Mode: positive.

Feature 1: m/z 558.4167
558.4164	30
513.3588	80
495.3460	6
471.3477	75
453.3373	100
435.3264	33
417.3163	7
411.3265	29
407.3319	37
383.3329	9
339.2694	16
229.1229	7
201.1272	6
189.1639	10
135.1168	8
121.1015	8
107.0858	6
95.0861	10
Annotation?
Neutral losses: C2H7N to 513.3588. Small ions: 107.0858 C8H11+, 95.0861 C7H11+. Retention 365 s.

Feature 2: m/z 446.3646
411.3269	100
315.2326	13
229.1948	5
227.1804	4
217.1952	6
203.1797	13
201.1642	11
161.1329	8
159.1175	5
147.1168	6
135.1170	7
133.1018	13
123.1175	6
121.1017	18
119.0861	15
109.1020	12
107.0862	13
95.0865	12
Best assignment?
Neutral losses: H2O + NH3 to 411.3269. Candidate ion formulas, none certain: C28H48NO3+, score 0.73. Top candidate: [M+H]+ of C28H47NO3. If C28H48NO3+: fragments: 411.3269 C28H43O2+, 315.2326 C21H31O2+, 229.1948 C17H25+, 227.1804 C17H23+, 217.1952 C16H25+, 203.1797 C15H23+, 201.1642 C15H21+, 161.1329 C12H17+, 159.1175 C12H15+, 147.1168 C11H15+, 135.1170 C10H15+, 133.1018 C10H13+, 123.1175 C9H15+, 119.0861 C9H11+, 109.1020 C8H13+, 107.0862 C8H11+, 95.0865 C7H11+. Retention 373 s.

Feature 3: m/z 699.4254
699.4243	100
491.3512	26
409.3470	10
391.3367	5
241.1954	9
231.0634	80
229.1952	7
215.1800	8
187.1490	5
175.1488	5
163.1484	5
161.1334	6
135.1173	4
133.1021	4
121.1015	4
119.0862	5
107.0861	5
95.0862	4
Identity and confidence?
Small ions: 161.1334 C12H17+, 135.1173 C10H15+, 133.1021 C10H13+, 119.0862 C9H11+, 107.0861 C8H11+. Candidate ion formulas, none certain: C37H64O10P+, score 0.12. Retention 382 s.

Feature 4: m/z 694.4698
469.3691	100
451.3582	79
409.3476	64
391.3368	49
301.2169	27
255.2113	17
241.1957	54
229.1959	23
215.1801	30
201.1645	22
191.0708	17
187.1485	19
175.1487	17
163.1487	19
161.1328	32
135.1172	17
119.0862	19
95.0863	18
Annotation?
Small ions: 163.1487 C12H19+, 135.1172 C10H15+, 119.0862 C9H11+, 95.0863 C7H11+. Retention 382 s.

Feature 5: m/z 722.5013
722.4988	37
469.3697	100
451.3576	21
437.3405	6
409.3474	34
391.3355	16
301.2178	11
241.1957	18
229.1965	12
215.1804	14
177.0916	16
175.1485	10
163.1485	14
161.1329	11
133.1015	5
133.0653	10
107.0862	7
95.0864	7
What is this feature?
Small ions: 161.1329 C12H17+, 107.0862 C8H11+, 95.0864 C7H11+. Candidate ion formulas, none certain: C44H68NO7+, score 0.09. Retention 384 s.

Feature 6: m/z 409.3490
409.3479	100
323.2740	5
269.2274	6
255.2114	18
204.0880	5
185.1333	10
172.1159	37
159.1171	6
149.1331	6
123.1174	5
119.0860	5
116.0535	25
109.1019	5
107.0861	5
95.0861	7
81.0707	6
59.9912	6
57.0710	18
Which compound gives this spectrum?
Composition C29H45O+; not identified further. This scan alone may not settle the call. Retention 393 s.
Assigned peaks: 57.0710: C4H9+; 81.0707: C6H9+; 95.0861: C7H11+; 107.0861: C8H11+; 109.1019: C8H13+; 119.0860: C9H11+; 123.1174: C9H15+; 149.1331: C11H17+; 159.1171: C12H15+; 185.1333: C14H17+; 255.2114: C19H27+; 269.2274: C20H29+; 323.2740: C24H35+ (loss of C5H10O); 409.3479: C29H45O+ (precursor)

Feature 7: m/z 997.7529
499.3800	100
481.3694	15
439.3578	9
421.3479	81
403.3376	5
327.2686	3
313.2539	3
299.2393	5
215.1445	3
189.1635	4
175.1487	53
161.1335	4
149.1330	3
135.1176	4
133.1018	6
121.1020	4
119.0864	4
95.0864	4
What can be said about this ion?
Tentative composition C64H101O8+. Retention 398 s.
Assigned peaks: 95.0864: C7H11+; 133.1018: C10H13+; 175.1487: C13H19+; 299.2393: C21H31O+; 403.3376: C30H43+; 421.3479: C30H45O+; 439.3578: C30H47O2+; 481.3694: C32H49O3+; 499.3800: C32H51O4+

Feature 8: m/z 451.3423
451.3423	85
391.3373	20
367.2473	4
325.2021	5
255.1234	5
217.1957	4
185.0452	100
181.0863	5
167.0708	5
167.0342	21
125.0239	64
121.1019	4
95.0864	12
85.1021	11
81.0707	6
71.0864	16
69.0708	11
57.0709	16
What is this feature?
Tentative composition C27H47O5+. Retention 402 s.
Assigned peaks: 57.0709: C4H9+; 69.0708: C5H9+; 71.0864: C5H11+; 81.0707: C6H9+; 85.1021: C6H13+; 95.0864: C7H11+; 125.0239: C6H5O3+; 167.0342: C8H7O4+; 167.0708: C9H11O3+; 181.0863: C10H13O3+; 185.0452: C8H9O5+; 255.1234: C13H19O5+; 325.2021: C18H29O5+; 367.2473: C21H35O5+ (loss of C6H12); 451.3423: C27H47O5+ (precursor)

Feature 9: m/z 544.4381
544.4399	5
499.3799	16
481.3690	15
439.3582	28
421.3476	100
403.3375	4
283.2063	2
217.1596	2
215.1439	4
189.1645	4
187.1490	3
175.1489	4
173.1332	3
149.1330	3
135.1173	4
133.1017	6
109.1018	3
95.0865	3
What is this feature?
Composition C34H58NO4+; not identified further. Much of the strong signal is not assigned to this ion. Retention 403 s.

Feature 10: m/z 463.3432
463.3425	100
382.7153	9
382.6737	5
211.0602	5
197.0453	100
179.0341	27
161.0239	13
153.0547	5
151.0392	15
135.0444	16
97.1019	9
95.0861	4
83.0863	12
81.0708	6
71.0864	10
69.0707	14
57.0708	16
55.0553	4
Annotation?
Tentative composition C28H47O5+. Retention 405 s.
Assigned peaks: 55.0553: C4H7+; 57.0708: C4H9+; 69.0707: C5H9+; 71.0864: C5H11+; 81.0708: C6H9+; 83.0863: C6H11+; 95.0861: C7H11+; 97.1019: C7H13+; 135.0444: C8H7O2+; 151.0392: C8H7O3+; 153.0547: C8H9O3+; 161.0239: C9H5O3+; 179.0341: C9H7O4+; 197.0453: C9H9O5+; 211.0602: C10H11O5+; 463.3425: C28H47O5+ (precursor)

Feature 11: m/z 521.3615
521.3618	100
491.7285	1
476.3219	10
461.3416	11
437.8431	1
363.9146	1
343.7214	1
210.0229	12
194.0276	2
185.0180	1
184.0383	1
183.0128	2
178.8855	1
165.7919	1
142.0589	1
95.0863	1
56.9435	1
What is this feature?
Composition C32H50NaO4+; not identified further. This ion alone may not settle the call. Retention 407 s.

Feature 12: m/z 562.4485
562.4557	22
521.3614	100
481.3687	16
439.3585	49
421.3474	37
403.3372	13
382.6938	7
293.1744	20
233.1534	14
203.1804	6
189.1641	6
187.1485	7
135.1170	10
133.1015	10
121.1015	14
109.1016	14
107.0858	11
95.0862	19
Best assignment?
Tentative composition C34H60NO5+. This ion alone may not settle the call. Much of the strong signal is not assigned to this ion. Retention 408 s.

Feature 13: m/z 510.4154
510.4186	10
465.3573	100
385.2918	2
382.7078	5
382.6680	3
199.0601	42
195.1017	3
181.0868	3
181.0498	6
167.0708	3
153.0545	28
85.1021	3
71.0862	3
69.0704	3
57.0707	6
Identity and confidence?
Tentative composition C30H56NO5+. This scan alone may not settle the call. Retention 410 s.
Assigned peaks: 57.0707: C4H9+; 153.0545: C8H9O3+; 181.0498: C9H9O4+; 199.0601: C9H11O5+; 465.3573: C28H49O5+ (loss of C2H7N); 510.4186: C30H56NO5+ (precursor)

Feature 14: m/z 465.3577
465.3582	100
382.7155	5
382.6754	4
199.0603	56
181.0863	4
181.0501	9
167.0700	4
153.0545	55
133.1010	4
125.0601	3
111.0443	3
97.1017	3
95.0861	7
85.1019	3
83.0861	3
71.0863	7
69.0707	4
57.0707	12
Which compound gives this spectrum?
Tentative composition C28H49O5+. Retention 410 s.
Assigned peaks: 57.0707: C4H9+; 69.0707: C5H9+; 71.0863: C5H11+; 83.0861: C6H11+; 85.1019: C6H13+; 95.0861: C7H11+; 97.1017: C7H13+; 111.0443: C6H7O2+; 125.0601: C7H9O2+; 133.1010: C10H13+; 153.0545: C8H9O3+; 167.0700: C9H11O3+; 181.0501: C9H9O4+; 181.0863: C10H13O3+; 199.0603: C9H11O5+; 465.3582: C28H49O5+ (precursor)

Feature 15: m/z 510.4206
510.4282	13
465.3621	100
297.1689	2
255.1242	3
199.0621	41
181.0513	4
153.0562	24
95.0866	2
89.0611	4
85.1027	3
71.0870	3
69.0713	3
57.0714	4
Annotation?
Tentative composition C30H56NO5+. This scan alone may not settle the call. Retention 412 s.
Assigned peaks: 153.0562: C8H9O3+; 199.0621: C9H11O5+; 465.3621: C28H49O5+ (loss of C2H7N)

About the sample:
Sample origin: Tabernaemontana crassa
Acquired on: Q Exactive
Preparation in this study: Leaves extracted with 100% ethyl acetate, C18 solid phase extraction, reverse phase C18 LC-MS on Q Exactive, positive electrospray ionization.
Material: leaves
Extract: ethyl acetate (100%)
Method: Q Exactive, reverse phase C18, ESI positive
Study: sdiv ecometabolomics toydataset
Tags: ecometabolomics
